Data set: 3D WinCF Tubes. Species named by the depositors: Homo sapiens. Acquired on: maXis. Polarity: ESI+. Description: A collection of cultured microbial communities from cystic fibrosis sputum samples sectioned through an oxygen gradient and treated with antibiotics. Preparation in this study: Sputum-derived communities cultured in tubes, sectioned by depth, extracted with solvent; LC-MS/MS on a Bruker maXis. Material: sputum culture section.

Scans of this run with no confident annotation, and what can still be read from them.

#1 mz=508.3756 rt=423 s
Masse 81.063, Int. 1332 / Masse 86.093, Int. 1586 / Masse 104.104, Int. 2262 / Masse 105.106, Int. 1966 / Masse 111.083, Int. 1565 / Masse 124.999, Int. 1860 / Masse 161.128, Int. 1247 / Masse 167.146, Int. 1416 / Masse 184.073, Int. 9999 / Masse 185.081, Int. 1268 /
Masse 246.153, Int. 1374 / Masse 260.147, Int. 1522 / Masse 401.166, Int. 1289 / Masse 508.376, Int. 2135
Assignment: Ion formula probably C26H55NO6P+. Much of the strong signal is not assigned to this ion.

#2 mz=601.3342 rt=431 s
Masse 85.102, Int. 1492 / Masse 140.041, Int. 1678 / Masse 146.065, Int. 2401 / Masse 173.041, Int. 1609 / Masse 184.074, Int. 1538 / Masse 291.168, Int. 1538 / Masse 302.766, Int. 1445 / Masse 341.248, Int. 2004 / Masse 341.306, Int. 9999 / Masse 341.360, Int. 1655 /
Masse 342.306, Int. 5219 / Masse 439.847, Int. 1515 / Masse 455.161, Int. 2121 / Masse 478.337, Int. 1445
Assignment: Ion formula probably C27H54O12P+. A better scan would help confirm this.

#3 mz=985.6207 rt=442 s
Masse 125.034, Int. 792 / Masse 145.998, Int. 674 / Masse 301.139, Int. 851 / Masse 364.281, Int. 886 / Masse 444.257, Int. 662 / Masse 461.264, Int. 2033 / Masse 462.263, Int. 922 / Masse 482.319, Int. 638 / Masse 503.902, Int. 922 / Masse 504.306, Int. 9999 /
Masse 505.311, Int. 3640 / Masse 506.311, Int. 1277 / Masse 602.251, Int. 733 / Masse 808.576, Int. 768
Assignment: Ion formula probably C46H96N2NaO14P2+. A better scan would help confirm this. Confidence 0.69.
Fragment ions: m/z 125.034 C5H5N2O2+; m/z 145.998 C2H6NNaO3P+

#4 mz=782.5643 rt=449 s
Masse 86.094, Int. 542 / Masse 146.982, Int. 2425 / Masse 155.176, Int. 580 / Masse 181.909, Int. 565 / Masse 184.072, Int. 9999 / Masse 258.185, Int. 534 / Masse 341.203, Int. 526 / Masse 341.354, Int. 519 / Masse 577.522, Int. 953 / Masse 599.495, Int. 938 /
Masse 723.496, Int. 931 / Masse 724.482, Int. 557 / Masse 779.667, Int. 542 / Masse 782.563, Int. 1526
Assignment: Ion formula probably C42H82NNaO8P+. Likely class: Glycerophospholipids. Confidence 0.81.
Fragment ions: m/z 146.982 C2H5NaO4P+; m/z 258.185 C17H24NO+; m/z 723.496 C39H73NaO8P+ (C3H9N lost); m/z 724.482 C38H72NNaO8P+ (C4H10 lost)

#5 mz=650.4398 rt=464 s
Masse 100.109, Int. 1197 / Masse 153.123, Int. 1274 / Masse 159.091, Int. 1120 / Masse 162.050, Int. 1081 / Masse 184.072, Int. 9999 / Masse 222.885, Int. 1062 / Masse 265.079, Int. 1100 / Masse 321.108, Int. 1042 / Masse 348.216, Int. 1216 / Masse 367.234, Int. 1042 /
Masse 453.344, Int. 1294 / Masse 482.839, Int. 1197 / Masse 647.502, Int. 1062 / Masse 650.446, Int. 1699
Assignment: A weak lead: PC 25:1;O, C33H64NO9P, [M+H]+. Confidence 0.67.
Fragment ions: m/z 321.108 C13H22O7P+; m/z 348.216 C20H30NO4+

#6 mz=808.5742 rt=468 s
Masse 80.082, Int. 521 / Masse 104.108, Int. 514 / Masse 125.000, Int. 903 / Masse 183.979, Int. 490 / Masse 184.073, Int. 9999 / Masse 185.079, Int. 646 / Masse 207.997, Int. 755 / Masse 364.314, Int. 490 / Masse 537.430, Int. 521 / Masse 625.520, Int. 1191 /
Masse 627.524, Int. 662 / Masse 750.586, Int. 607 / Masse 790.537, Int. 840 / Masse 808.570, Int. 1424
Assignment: [M+H]+ of C42H82NO11P; a weak lead is CCCCCCCCCCCCCCCC(=O)OCC(COP(=O)([O-])OCC[N+](C)(C)C)OC(=O)CCCCCCCC1OOC(CCCCCCCC)O1 or something close to it. Likely class: Glycerophospholipids. A better scan would help confirm this. Confidence 0.55.
Chance of each structure for C42H82NO11P [M+H]+: CCCCCCCCCCCCCCCC(=O)OCC(COP(=O)([O-])OCC[N+](C)(C)C)OC(=O)CCCCCCCC1OOC(CCCCCCCC)O1, p=55%; not listed, p=45%
Fragment ions: m/z 104.108 C5H14NO+; m/z 125.000 C2H6O4P+; m/z 808.570 precursor

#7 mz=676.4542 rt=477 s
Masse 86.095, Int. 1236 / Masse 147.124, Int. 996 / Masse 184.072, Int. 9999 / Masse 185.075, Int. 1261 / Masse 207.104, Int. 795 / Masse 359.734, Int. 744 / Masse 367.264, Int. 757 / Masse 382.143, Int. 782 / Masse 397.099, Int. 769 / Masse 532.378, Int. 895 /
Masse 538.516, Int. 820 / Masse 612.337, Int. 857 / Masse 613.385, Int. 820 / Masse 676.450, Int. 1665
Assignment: Ion formula probably C35H67NO9P+. Confidence 0.74.
Fragment ions: m/z 86.095 C5H12N+; m/z 367.264 C25H35O2+; m/z 613.385 C33H58O8P+ (C2H9NO lost); m/z 676.450 precursor

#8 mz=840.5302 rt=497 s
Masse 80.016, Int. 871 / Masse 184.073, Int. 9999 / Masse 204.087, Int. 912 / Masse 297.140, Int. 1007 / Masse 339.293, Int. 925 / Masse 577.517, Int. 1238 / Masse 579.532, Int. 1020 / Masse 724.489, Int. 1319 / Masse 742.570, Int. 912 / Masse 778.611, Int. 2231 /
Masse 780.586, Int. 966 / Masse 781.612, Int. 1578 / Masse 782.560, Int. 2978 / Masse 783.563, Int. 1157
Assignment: Formula: undetermined. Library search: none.

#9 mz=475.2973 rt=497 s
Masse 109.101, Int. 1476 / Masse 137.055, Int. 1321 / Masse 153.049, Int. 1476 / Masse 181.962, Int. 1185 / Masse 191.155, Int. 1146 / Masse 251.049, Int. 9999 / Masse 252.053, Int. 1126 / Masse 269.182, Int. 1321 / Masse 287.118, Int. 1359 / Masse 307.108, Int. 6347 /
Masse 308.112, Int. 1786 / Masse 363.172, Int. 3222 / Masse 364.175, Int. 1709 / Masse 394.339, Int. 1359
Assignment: Ion formula probably C28H44O4P+.

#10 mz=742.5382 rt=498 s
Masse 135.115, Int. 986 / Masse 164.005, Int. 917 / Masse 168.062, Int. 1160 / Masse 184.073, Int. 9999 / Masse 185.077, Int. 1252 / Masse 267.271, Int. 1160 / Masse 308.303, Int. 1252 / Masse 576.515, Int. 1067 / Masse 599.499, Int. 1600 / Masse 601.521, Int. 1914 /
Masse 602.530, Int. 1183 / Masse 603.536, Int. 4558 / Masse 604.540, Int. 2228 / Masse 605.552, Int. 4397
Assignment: Ion formula probably C41H77NO8P+. Confidence 0.85.
Fragment ions: m/z 599.499 C39H67O4+ (C2H10NO4P lost); m/z 601.521 C39H69O4+ (C2H8NO4P lost); m/z 603.536 C39H71O4+ (C2H6NO4P lost); m/z 605.552 C39H73O4+ (C2H4NO4P lost)

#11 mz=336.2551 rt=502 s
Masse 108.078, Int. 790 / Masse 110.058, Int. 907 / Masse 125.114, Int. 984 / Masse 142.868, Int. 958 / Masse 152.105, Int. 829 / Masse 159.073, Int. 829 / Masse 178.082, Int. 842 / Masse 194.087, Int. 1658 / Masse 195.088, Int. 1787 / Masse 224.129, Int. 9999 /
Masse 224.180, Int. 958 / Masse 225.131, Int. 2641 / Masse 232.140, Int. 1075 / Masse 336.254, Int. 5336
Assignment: Ion C20H34NO3+, likely [M+H]+ of C20H33NO3; structure open. Confidence 0.76.
Fragment ions: m/z 110.058 C6H8NO+; m/z 224.129 C12H18NO3+ (C8H16 lost); m/z 336.254 precursor

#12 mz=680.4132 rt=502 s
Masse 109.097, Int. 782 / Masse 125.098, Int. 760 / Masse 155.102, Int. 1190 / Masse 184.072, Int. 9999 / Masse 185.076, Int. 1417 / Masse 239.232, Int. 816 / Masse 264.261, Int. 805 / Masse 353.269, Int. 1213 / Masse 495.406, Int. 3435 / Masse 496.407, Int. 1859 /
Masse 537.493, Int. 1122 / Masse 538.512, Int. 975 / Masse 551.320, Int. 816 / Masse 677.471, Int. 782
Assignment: Ion formula probably C33H63NO11P+. Confidence 0.66.
Fragment ions: m/z 353.269 C21H37O4+; m/z 495.406 C30H55O5+ (C3H8NO6P lost); m/z 496.407 C26H59NO5P+ (C7H4O6 lost)

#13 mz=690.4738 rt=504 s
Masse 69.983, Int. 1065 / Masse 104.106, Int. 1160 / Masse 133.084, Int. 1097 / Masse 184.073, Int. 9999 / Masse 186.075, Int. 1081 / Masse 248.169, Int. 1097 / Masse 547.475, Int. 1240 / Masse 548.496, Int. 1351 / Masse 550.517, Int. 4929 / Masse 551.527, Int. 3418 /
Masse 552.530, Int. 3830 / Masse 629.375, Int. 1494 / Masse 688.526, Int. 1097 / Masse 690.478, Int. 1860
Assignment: Small ions: 104.106 C5H14NO+. Formula: undetermined. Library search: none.

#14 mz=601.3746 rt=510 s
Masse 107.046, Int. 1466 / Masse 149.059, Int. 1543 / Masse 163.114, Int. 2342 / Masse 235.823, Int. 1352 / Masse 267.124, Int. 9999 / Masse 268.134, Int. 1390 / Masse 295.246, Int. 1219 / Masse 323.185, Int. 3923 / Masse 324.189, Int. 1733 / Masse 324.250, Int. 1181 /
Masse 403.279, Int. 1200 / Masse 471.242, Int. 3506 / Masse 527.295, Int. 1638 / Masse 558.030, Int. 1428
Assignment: Ion formula probably C35H53O8+. A better scan would help confirm this.

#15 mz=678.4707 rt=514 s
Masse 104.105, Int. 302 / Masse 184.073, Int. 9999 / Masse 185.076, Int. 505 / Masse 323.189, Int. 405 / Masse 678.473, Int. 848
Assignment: Ion formula probably C35H69NO9P+. Likely class: Glycerophospholipids. Confidence 0.88.

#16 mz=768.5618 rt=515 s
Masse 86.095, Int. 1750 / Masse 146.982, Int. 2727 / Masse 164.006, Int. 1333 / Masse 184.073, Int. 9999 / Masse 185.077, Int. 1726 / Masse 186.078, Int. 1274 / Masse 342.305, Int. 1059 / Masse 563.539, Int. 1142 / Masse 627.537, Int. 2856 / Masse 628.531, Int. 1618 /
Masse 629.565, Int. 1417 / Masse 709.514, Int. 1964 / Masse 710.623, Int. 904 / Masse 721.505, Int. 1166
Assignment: Ion formula probably C42H79N3O7P+. A better scan would help confirm this. Confidence 0.51.
Fragment ions: m/z 709.514 C41H74O7P+ (CH5N3 lost)

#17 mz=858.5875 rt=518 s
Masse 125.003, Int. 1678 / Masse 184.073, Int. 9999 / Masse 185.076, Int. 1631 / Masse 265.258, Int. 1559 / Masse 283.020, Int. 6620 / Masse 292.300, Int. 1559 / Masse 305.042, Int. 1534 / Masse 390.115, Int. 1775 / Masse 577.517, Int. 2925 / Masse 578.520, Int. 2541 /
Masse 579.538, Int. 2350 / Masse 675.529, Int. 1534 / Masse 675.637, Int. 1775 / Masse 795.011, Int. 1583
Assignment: Ion formula probably C46H85NO11P+. Confidence 0.57.
Fragment ions: m/z 283.020 C8H12O9P+; m/z 292.300 C20H38N+; m/z 577.517 C37H69O4+

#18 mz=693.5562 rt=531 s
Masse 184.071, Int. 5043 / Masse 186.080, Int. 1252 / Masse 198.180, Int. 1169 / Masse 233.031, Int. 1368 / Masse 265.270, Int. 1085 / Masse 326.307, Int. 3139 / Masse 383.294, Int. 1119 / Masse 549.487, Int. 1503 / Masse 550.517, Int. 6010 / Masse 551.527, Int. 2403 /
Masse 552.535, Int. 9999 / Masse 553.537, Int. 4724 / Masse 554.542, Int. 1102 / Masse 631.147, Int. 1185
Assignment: Ion formula C37H78N2O7P+; adduct and structure open. Likely class: Organic phosphoric acids and derivatives. A better scan would help confirm this. Confidence 0.94.
Fragment ions: m/z 550.517 C35H68NO3+ (C2H10NO4P lost); m/z 552.535 C35H70NO3+ (C2H8NO4P lost)

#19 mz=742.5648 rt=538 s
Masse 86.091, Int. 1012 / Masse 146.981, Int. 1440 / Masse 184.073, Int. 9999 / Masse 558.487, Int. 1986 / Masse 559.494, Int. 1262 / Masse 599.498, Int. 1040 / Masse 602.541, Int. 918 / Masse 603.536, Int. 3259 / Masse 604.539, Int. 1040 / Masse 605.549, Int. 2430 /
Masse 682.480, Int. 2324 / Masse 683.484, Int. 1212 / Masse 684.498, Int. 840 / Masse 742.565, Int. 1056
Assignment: Tentative formulas, best first: C45H76NO7+ (score 0.08, explains 92%). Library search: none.

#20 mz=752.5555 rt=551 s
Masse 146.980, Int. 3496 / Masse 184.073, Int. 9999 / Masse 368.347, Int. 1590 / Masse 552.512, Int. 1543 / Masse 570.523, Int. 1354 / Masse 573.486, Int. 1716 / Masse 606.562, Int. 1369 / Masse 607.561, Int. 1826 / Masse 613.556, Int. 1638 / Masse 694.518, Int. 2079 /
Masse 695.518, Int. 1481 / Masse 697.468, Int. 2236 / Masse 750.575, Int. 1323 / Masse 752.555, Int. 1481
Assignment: Ion formula probably C43H79NO7P+.
Fragment ions: m/z 552.512 C38H66NO+; m/z 570.523 C38H68NO2+ (C5H11O5P lost); m/z 573.486 C37H65O4+ (C6H14NO3P lost); m/z 607.561 C39H75O4+ (C4H4NO3P lost); m/z 613.556 C41H73O3+ (C2H6NO4P lost); m/z 694.518 C40H73NO6P+ (C3H6O lost); m/z 752.555 precursor

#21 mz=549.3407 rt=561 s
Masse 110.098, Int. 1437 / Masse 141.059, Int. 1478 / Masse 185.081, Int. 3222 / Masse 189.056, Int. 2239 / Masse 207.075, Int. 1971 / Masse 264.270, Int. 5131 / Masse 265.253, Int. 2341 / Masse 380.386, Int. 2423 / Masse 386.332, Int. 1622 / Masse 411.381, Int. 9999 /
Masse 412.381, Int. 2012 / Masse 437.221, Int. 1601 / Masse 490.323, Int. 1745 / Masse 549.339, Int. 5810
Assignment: Ion formula probably C29H50NaO8+. This ion alone may not settle the call. Much of the strong signal is not assigned to this ion.

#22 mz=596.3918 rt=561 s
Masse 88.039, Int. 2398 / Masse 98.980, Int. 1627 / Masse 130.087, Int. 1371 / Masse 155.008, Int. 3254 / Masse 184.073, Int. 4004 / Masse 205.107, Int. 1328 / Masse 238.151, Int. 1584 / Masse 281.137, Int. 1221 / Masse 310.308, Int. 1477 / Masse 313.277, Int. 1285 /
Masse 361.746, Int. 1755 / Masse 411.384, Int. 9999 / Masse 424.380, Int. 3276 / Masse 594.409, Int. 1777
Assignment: A weak lead: PS O-23:0, C29H58NO9P, [M+H]+. Confidence 0.57.
Fragment ions: m/z 88.039 C3H6NO2+; m/z 205.107 C9H17O5+; m/z 281.137 C15H21O5+; m/z 310.308 C20H40NO+; m/z 411.384 C26H51O3+ (C3H8NO6P lost)

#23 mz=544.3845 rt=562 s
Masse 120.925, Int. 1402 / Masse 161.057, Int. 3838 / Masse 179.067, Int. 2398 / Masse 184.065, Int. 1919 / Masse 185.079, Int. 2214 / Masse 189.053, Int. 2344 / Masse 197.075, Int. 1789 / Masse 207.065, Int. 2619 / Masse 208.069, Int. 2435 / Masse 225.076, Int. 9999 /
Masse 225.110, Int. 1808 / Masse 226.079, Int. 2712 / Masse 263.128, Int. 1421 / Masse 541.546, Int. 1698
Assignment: Ion formula probably C29H54NO8+. A better scan would help confirm this. Confidence 0.78.
Fragment ions: m/z 185.079 C9H13O4+; m/z 189.053 C11H9O3+; m/z 207.065 C11H11O4+; m/z 225.076 C11H13O5+; m/z 225.110 C12H17O4+; m/z 263.128 C15H19O4+

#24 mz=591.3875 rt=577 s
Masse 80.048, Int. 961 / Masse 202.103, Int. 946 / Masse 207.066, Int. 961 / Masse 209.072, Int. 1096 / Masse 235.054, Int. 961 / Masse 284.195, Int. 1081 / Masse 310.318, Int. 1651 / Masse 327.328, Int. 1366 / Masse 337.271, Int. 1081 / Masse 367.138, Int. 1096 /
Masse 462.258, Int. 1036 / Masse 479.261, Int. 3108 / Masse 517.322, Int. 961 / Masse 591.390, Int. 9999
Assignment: Ion formula probably C34H55O8+. A better scan would help confirm this.

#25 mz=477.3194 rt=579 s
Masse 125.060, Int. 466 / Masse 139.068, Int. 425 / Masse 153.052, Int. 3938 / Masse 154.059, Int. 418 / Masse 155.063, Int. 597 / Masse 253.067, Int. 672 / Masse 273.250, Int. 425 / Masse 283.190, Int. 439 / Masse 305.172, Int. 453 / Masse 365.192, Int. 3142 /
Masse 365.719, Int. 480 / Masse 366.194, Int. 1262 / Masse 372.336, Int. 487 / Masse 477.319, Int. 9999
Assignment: Ion C26H46NaO6+, likely [M+Na]+ of C26H46O6; structure open. A better scan would help confirm this. Confidence 0.84.
Fragment ions: m/z 125.060 C7H9O2+; m/z 153.052 C6H10NaO3+; m/z 253.067 C10H14NaO6+; m/z 283.190 C16H27O4+ (C10H19NaO2 lost); m/z 305.172 C16H26NaO4+ (C10H20O2 lost); m/z 365.192 C18H30NaO6+ (C8H16 lost); m/z 477.319 precursor

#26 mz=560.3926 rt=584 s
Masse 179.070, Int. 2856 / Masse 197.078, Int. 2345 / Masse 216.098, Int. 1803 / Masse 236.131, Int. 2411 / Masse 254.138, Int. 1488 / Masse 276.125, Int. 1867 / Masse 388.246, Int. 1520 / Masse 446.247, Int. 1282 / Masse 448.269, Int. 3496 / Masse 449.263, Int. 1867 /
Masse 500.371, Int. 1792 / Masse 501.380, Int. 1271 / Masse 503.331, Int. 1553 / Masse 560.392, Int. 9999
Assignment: Ion C31H55NNaO6+, likely [M+Na]+ of C31H55NO6; structure open. A better scan would help confirm this. Confidence 0.78.
Fragment ions: m/z 179.070 C10H11O3+; m/z 197.078 C8H14NaO4+; m/z 216.098 C11H15NNaO2+; m/z 254.138 C13H20NO4+; m/z 388.246 C21H35NNaO4+ (C10H20O2 lost); m/z 446.247 C23H37NNaO6+ (C8H18 lost); m/z 448.269 C23H39NNaO6+ (C8H16 lost); m/z 503.331 C28H48NaO6+ (C3H7N lost); m/z 560.392 precursor

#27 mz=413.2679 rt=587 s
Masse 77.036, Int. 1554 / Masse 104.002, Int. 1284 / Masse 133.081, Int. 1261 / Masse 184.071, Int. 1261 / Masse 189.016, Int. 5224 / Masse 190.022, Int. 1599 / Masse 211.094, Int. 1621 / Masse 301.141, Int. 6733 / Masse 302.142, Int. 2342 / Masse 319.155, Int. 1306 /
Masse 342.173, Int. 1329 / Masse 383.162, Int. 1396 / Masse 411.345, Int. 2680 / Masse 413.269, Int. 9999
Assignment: [M+Na]+ of C24H38O4; a weak lead is Dioctyl Phthalate, CCCCCCCCOC(=O)c1ccccc1C(=O)OCCCCCCCC or something close to it.

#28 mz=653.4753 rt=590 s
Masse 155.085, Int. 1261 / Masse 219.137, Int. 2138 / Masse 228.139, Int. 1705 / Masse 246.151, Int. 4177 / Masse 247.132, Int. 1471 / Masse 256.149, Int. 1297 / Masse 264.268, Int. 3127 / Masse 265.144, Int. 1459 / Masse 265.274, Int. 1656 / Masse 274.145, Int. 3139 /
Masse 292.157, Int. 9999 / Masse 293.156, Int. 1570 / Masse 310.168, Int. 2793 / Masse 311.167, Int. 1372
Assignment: Ion formula probably C36H65N2O8+. A better scan would help confirm this. Confidence 0.68.
Fragment ions: m/z 155.085 C12H11+; m/z 219.137 C14H19O2+; m/z 228.139 C15H18NO+; m/z 247.132 C15H19O3+; m/z 264.268 C18H34N+; m/z 265.144 C15H21O4+; m/z 293.156 C13H25O7+; m/z 311.167 C13H27O8+

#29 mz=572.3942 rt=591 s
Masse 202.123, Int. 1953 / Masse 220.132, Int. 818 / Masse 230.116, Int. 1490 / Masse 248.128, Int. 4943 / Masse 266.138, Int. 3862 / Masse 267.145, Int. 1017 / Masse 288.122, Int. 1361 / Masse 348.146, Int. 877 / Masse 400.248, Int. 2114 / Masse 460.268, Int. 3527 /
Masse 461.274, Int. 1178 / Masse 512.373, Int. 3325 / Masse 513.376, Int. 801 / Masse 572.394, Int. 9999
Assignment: Losses from the precursor: C2H4O2 to 512.373. Tentative formulas, best first: C34H54NO6+ (score 0.48, explains 93%). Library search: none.
